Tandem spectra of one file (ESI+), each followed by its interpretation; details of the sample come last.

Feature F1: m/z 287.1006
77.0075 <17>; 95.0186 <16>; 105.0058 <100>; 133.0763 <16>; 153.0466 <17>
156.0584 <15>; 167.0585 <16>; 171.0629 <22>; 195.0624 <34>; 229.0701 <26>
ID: No confident match or formula. Observed at 2.0 min.

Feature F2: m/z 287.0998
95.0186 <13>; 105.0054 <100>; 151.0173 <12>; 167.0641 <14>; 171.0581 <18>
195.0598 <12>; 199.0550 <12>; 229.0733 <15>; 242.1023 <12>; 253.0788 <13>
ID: Not annotated. Observed at 1.9 min.

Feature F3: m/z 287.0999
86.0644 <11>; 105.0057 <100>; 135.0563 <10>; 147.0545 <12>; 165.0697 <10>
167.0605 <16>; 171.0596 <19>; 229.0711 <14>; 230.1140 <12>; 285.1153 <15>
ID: Unknown. Observed at 1.9 min.

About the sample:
Species: Agaricus albolutescens
Acquired on: impact HD
This injection: setting: wild collected, mushroom festival, rural; material: mushroom fruiting body tissue; extract: methanol
Title: Mount Pisgah Mushrooms 2019 Samples
Repository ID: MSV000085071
